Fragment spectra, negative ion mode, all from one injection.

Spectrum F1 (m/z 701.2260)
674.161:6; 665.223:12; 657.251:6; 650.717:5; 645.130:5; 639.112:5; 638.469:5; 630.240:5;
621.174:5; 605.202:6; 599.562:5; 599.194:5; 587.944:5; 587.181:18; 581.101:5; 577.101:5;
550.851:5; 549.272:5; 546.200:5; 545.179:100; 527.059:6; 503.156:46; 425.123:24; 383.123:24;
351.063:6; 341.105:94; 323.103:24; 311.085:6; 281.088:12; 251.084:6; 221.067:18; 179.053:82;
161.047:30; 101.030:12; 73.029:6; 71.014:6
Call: Tentative composition C31H41O18-. tR 476 s.
Assigned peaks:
71.014 C3H3O2-
73.029 C3H5O2-
161.047 C6H9O5-
179.053 C13H7O-
221.067 C8H13O7-
281.088 C10H17O9-
323.103 C12H19O10-
341.105 C19H17O6-
351.063 C12H15O12-
383.123 C14H23O12-
503.156 C25H27O11-
545.179 C20H33O17-
587.181 C29H31O13-
621.174 C25H33O18- loss of C6H8
657.251 C30H41O16- loss of CO2

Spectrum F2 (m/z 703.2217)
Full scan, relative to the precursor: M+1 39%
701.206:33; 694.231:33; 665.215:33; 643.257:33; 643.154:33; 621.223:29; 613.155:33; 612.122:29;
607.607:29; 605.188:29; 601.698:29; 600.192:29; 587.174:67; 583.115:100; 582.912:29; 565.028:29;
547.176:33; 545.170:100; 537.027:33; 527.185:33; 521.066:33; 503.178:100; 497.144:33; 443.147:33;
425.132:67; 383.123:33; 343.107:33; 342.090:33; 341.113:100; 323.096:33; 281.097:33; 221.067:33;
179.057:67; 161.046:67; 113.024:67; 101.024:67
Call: Tentative composition C34H39O16-. tR 476 s.
Assigned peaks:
101.024 C4H5O3-
113.024 C5H5O3-
161.046 C6H9O5-
179.057 C6H11O6-
221.067 C8H13O7-
281.097 C21H13O-
323.096 C19H15O5-
341.113 C12H21O11-
343.107 C15H19O9-
383.123 C14H23O12-
443.147 C16H27O14-
521.066 C22H17O15-
527.185 C24H31O13-
545.170 C27H29O12-
605.188 C29H33O14- loss of C5H6O2
613.155 C30H29O14- loss of C4H10O2
621.223 C30H37O14- loss of C4H2O2
665.215 C31H37O16- loss of C3H2

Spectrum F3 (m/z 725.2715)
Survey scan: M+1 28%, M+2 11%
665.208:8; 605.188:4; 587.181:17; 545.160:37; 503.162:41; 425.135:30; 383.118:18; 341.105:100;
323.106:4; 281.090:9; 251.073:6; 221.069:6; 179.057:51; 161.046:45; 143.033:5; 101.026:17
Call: Tentative formulas, best first: C33H45N2O16- (score 0.08, explains 96%). tR 476 s.

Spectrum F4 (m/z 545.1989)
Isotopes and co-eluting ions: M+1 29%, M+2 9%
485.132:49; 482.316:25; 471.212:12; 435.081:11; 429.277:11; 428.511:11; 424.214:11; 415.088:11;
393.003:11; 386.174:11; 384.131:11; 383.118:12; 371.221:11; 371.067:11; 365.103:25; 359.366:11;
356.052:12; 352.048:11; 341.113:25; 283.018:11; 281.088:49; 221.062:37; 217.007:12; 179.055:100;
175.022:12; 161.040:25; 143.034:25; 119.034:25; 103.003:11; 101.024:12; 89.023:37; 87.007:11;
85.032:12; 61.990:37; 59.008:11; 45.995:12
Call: By mass alone: 103.003 C3H3O4-, 85.032 C4H5O2-. tR 476 s.

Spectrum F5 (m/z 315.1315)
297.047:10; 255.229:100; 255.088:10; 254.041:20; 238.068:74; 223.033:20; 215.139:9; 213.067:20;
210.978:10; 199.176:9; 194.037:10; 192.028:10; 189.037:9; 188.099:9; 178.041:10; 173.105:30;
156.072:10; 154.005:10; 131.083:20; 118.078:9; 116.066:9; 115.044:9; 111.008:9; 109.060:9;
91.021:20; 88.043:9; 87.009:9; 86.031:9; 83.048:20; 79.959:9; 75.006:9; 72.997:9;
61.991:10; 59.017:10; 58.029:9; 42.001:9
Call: By mass alone: 87.009 C3H3O3-, 58.029 C2H4NO-. tR 482 s.

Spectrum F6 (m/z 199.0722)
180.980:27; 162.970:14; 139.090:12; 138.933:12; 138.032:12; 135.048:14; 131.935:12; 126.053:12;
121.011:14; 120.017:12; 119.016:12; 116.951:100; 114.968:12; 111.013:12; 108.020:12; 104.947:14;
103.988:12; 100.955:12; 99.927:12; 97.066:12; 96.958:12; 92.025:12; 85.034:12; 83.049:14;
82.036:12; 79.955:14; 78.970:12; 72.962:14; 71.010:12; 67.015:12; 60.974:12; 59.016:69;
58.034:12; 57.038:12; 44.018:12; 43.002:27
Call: By mass alone: 59.016 C2H3O2-. tR 493 s.

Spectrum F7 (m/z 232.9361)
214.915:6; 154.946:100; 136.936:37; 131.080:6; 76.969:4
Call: Likely inorganic or metal-containing ion. tR 495 s.

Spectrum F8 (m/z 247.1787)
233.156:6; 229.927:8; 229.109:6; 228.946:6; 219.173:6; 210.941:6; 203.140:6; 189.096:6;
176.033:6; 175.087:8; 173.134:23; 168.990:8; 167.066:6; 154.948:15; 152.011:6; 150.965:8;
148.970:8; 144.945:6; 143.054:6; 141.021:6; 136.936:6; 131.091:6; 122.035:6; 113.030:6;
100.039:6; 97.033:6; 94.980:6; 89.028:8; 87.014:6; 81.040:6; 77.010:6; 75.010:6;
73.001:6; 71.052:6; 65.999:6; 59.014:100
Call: Unknown. tR 495 s.

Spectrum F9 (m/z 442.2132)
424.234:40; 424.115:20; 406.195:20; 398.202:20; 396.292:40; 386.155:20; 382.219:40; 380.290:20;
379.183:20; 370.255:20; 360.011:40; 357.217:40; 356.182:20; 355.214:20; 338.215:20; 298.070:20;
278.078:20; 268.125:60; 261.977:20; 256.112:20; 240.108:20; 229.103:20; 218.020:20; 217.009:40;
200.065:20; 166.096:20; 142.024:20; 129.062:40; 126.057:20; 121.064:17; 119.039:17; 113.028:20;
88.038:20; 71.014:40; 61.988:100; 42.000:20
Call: Losses from the precursor: 2 H2O to 406.195, C4H8 to 386.155. By mass alone: 71.014 C3H3O2-. tR 500 s.

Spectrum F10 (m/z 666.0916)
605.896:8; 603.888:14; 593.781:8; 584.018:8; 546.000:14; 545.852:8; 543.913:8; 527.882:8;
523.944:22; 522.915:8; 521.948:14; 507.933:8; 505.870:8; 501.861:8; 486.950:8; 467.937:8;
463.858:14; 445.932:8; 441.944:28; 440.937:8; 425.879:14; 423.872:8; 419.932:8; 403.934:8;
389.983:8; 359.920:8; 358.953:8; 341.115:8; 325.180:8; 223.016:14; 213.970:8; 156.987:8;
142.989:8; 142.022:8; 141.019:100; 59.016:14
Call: By mass alone: 59.016 C2H3O2-. Tentative formulas, best first: C19H30N3O19P2- (score 0.15, explains 60%). The spectrum may be mixed. tR 571 s.

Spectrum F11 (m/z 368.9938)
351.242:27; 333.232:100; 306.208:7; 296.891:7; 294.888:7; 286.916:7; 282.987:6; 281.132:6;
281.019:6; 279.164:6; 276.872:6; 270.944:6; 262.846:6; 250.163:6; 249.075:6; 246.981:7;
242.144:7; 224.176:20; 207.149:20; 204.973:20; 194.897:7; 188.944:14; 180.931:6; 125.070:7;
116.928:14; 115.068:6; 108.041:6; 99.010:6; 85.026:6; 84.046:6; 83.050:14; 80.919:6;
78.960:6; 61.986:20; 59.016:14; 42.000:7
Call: By mass alone: 99.010 C4H3O3-, 59.016 C2H3O2-. The spectrum may be mixed. tR 575 s.

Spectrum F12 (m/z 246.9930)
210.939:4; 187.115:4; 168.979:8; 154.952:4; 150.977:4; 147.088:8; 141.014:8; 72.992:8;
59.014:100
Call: By mass alone: 72.992 C2HO3-, 59.014 C2H3O2-. tR 576 s.

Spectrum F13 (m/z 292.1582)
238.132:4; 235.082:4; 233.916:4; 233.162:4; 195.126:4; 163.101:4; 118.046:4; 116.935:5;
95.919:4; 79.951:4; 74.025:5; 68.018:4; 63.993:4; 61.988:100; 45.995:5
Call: Tentative formulas, best first: C13H26NO4S- (score 0.52, explains 57%). If C13H26NO4S-: peaks explained: 233.162 C12H25O2S-, 74.025 C2H4NO2-. tR 577 s.

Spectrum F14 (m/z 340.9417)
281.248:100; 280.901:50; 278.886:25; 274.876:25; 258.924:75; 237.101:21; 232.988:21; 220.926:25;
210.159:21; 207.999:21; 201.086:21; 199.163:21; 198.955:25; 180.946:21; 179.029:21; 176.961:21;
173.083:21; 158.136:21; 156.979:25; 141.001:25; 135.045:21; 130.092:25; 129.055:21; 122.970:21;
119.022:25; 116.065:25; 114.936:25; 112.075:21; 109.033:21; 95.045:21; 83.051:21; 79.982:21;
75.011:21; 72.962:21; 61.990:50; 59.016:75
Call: By mass alone: 75.011 C2H3O3-, 59.016 C2H3O2-. tR 577 s.

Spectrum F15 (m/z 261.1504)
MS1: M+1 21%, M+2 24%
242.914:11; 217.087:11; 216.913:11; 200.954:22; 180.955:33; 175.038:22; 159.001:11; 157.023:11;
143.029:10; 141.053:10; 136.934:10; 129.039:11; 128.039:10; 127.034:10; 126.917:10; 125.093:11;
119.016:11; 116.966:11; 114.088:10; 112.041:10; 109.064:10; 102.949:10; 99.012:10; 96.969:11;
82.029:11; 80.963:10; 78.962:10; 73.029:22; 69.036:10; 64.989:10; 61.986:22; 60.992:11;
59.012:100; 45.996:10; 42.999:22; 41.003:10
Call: By mass alone: 73.029 C3H5O2-, 41.003 C2HO-. tR 580 s.

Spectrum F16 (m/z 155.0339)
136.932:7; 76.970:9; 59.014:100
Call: Ion C7H7O4-, likely [M-H]- of C7H8O4; structure open. tR 581 s.
Ranked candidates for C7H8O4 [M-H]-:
5-(Acetyloxymethyl)-5H-furan-2-one, CC(=O)OCC1C=CC(=O)O1, p=7%
[(2R)-4-methyl-5-oxo-2H-furan-2-yl] acetate, CC(=O)OC1C=C(C)C(=O)O1, p=6%
[(2R)-3-methyl-5-oxo-2H-furan-2-yl] acetate, CC(=O)OC1OC(=O)C=C1C, p=3%
other, p=84%
Assigned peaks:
59.014 C2H3O2- loss of C5H4O2

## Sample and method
Organism or sample type: Haliotis discus hannai
Mass spectrometer: ABI Sciex 5600 TripleTOF
Material: hepatopancreas
Treatment: 31 °C acute heat for 3 hours
Method: negative ion mode, HILIC
Acclimation: 30 °C for 62 days
Sample: heat exposure: group H exposure to 31°C for 3hours; chromatography: HILIC; Acquity UPLC BEH Amide (100 x 2.1mm, 1.7µm)
Dataset: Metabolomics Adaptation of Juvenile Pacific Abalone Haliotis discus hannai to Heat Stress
